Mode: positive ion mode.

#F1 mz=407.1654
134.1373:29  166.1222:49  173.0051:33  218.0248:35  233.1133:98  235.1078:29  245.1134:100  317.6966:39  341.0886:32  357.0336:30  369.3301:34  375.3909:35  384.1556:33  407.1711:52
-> Neutral losses: C6H10O5 to 245.1134. No confident formula. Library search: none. Retention time: 341 s. Energy setting: 15.

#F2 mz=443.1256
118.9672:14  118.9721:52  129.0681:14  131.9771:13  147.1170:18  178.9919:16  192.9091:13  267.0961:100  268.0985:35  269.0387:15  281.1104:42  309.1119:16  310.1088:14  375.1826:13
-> Neutral losses: C6H8O6 to 267.0961. By mass alone: 147.1170 C11H15+. No confident formula. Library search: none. Retention time: 334 s. Energy setting: 15.

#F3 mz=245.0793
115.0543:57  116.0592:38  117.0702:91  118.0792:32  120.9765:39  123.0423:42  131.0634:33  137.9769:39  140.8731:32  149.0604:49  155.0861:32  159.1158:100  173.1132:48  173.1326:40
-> Tentative composition C14H13O4+. This scan alone may not settle the call. Some main peaks are unassigned, so the spectrum may be mixed. Retention time: 336 s. Energy setting: 15.

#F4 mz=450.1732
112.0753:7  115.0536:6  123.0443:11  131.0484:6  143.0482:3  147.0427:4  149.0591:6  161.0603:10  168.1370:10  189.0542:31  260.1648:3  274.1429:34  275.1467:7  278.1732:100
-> The ion is C22H28NO9+. This scan alone may not settle the call. Retention time: 360 s. Energy setting: 15.

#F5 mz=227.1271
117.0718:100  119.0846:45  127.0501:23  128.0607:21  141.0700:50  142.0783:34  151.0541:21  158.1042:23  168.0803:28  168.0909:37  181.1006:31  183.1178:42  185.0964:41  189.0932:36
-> Tentative composition C12H19O4+. Possibly formed in the source. Some main peaks are unassigned, so the spectrum may be mixed. Retention time: 348 s. Energy setting: 15.

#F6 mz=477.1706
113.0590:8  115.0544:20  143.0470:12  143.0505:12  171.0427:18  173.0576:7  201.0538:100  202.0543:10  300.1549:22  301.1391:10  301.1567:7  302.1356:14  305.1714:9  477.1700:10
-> Tentatively alpha-CEHC glucuronide, Cc1c(C)c2c(c(C)c1OC1OC(C(=O)O)C(O)C(O)C1O)CCC(C)(CCC(=O)O)O2 or a related isomer (C22H30O10, [M+Na]+). This scan alone may not settle the call. Retention time: 362 s. Energy setting: 15.
Chance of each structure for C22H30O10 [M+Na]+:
alpha-CEHC glucuronide, Cc1c(C)c2c(c(C)c1OC1OC(C(=O)O)C(O)C(O)C1O)CCC(C)(CCC(=O)O)O2, p=0.24
none of these, p=0.76
Peak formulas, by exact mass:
113.0590 = C6H9O2+
115.0544 = C9H7+
143.0470 = C8H8NaO+
143.0505 = C10H7O+
173.0576 = C9H10NaO2+
301.1391 = C16H22NaO4+
305.1714 = C16H26NaO4+
477.1700 = precursor

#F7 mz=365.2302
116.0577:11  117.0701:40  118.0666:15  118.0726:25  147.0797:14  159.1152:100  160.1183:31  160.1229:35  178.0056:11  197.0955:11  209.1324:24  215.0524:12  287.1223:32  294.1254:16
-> Tentative composition C21H33O5+. This scan alone may not settle the call. Some main peaks are unassigned, so the spectrum may be mixed. Retention time: 344 s. Energy setting: 15.

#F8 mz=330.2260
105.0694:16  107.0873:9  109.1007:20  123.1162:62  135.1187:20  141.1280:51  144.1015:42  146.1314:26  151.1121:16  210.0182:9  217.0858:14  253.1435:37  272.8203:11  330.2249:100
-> Tentative composition C17H32NO5+. Retention time: 326 s. Energy setting: 15.
Peak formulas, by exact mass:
105.0694 = C8H9+
109.1007 = C8H13+
123.1162 = C9H15+
141.1280 = C9H17O+
144.1015 = C7H14NO2+
151.1121 = C10H15O+
253.1435 = C14H21O4+
330.2249 = precursor

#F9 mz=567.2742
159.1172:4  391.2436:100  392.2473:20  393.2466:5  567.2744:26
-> Ion C27H44NaO11+, likely [M+Na]+ of C27H44O11; structure open. Retention time: 330 s. Energy setting: 15.
Peak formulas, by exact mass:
391.2436 = C21H36NaO5+
393.2466 = C19H37O8+
567.2744 = precursor

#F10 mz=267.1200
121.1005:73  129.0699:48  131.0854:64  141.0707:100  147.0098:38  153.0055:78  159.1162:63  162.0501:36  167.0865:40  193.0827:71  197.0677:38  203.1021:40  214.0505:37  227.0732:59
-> Tentative composition C14H19O5+. This scan alone may not settle the call. Some main peaks are unassigned, so the spectrum may be mixed. Retention time: 353 s. Energy setting: 15.

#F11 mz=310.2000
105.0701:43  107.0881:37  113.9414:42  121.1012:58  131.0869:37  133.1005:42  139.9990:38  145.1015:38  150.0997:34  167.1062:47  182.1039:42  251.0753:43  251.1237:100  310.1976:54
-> Tentative composition C17H28NO4+. Some main peaks are unassigned, so the spectrum may be mixed. Retention time: 363 s. Energy setting: 15.

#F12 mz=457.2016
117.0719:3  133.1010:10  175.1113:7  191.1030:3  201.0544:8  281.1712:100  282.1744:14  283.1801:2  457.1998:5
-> Likely metal adduct ion. Retention time: 375 s. Energy setting: 15.

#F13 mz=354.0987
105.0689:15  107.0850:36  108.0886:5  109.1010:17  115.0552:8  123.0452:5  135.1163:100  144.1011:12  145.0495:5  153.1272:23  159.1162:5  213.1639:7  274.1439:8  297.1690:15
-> Ion C16H20NO6S+, likely [M+H]+ of C16H19NO6S; structure open. This scan alone may not settle the call. Retention time: 393 s. Energy setting: 15.
Peak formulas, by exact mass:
105.0689 = C8H9+
107.0850 = C8H11+
109.1010 = C8H13+
115.0552 = C9H7+
123.0452 = C7H7O2+
135.1163 = C10H15+
144.1011 = C7H14NO2+
145.0495 = C6H9O4+
153.1272 = C10H17O+
159.1162 = C12H15+
274.1439 = C16H20NO3+

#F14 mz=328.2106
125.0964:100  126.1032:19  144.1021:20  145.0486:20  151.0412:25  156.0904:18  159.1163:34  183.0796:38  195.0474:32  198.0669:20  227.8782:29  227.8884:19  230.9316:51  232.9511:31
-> Tentative composition C17H30NO5+. Another ion of the same compound would help confirm this. Some main peaks are unassigned, so the spectrum may be mixed. Retention time: 339 s. Energy setting: 15.

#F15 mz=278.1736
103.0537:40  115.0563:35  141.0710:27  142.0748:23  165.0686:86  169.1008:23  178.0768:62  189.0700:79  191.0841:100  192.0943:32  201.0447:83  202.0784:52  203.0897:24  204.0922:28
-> Tentative composition C16H24NO3+. This scan alone may not settle the call. Some main peaks are unassigned, so the spectrum may be mixed. Retention time: 351 s. Energy setting: 15.

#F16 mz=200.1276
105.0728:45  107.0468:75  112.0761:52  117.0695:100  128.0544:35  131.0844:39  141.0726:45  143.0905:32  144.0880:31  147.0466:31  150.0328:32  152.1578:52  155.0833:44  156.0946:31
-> Tentative composition C10H18NO3+. Some main peaks are unassigned, so the spectrum may be mixed. Retention time: 346 s. Energy setting: 15.

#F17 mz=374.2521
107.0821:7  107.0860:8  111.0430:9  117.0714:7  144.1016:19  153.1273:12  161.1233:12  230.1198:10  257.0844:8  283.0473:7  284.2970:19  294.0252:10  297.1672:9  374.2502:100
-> By mass alone: 107.0860 C8H11+. No confident formula. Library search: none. Retention time: 339 s. Energy setting: 15.

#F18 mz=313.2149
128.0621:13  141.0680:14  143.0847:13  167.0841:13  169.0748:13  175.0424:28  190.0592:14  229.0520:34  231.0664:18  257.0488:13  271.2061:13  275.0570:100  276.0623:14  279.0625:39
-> Tentative composition C21H29O2+. This scan alone may not settle the call. Some main peaks are unassigned, so the spectrum may be mixed. Retention time: 377 s. Energy setting: 15.

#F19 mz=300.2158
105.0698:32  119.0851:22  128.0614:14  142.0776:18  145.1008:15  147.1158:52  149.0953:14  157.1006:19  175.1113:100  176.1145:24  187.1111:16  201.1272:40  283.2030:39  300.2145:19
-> Tentative composition C16H30NO4+. This scan alone may not settle the call. Retention time: 374 s. Energy setting: 15.
Peak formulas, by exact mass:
105.0698 = C8H9+
119.0851 = C9H11+
145.1008 = C11H13+
147.1158 = C11H15+
149.0953 = C10H13O+
157.1006 = C12H13+
187.1111 = C13H15O+
201.1272 = C14H17O+
300.2145 = precursor

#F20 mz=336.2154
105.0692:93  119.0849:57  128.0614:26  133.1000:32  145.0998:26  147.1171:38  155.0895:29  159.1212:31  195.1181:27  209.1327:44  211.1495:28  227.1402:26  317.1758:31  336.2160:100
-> Tentative composition C19H30NO4+. This scan alone may not settle the call. Retention time: 392 s. Energy setting: 15.
Peak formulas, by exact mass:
105.0692 = C8H9+
119.0849 = C9H11+
133.1000 = C10H13+
147.1171 = C11H15+
209.1327 = C16H17+
211.1495 = C16H19+
336.2160 = precursor

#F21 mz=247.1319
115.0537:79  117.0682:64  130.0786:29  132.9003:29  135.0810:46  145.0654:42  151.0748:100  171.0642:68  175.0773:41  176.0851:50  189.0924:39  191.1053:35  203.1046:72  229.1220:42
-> Tentative composition C15H19O3+. Retention time: 328 s. Energy setting: 15.
Peak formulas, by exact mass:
115.0537 = C9H7+
135.0810 = C9H11O+
145.0654 = C10H9O+
151.0748 = C9H11O2+
189.0924 = C12H13O2+
191.1053 = C12H15O2+
229.1220 = C15H17O2+

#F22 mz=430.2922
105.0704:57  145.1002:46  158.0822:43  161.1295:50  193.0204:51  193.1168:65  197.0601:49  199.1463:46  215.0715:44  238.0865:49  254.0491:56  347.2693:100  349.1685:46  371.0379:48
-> Tentative composition C26H40NO4+. Another ion of the same compound would help confirm this. Some main peaks are unassigned, so the spectrum may be mixed. Retention time: 385 s. Energy setting: 15.

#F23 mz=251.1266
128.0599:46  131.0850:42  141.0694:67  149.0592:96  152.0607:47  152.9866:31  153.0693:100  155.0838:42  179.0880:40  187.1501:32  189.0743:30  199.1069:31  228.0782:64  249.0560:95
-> Tentative composition C14H19O4+. This scan alone may not settle the call. Some main peaks are unassigned, so the spectrum may be mixed. Retention time: 373 s. Energy setting: 15.

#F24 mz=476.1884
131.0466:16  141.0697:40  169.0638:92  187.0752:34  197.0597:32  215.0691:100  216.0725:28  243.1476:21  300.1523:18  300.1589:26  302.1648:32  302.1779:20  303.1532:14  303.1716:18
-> Tentative composition C24H30NO9+. Retention time: 389 s. Energy setting: 15.
Peak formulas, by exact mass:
141.0697 = C11H9+
169.0638 = C12H9O+
187.0752 = C12H11O2+
197.0597 = C13H9O2+
215.0691 = C13H11O3+
300.1589 = C18H22NO3+
302.1779 = C18H24NO3+

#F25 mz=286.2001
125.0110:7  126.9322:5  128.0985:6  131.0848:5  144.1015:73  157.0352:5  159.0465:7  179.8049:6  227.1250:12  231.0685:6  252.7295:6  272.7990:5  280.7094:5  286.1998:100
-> Tentative composition C15H28NO4+. This scan alone may not settle the call. Retention time: 345 s. Energy setting: 15.
Peak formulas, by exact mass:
131.0848 = C10H11+
144.1015 = C7H14NO2+
286.1998 = precursor

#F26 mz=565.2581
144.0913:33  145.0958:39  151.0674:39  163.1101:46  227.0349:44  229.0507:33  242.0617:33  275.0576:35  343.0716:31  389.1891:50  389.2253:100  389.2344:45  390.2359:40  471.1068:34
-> Tentative composition C27H42NaO11+. This scan alone may not settle the call. Retention time: 372 s. Energy setting: 15.

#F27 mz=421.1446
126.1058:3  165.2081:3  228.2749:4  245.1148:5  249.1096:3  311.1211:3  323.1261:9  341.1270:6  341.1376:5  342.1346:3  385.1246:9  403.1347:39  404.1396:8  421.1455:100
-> Ion C19H26NaO9+, likely [M+Na]+ of C19H26O9; structure open. This scan alone may not settle the call. Retention time: 337 s. Energy setting: 15.
Peak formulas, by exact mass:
245.1148 = C13H18NaO3+
249.1096 = C12H18NaO4+
341.1376 = C18H22NaO5+
403.1347 = C19H24NaO8+
421.1455 = precursor

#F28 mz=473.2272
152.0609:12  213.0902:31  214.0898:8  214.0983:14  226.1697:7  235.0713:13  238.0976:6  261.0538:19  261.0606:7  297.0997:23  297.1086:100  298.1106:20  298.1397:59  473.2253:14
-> Tentative composition C25H33N2O7+. Another ion of the same compound would help confirm this. The spectrum may be mixed. Retention time: 341 s. Energy setting: 15.
Peak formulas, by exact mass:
213.0902 = C14H13O2+
235.0713 = C11H11N2O4+
297.1086 = C13H17N2O6+
473.2253 = precursor

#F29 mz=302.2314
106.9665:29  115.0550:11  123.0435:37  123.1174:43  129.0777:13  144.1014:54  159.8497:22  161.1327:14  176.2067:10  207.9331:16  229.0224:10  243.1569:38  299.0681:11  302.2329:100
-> Tentative composition C16H32NO4+. This scan alone may not settle the call. Retention time: 395 s. Energy setting: 15.

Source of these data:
Instrument: Waters SYNAPT G2-S
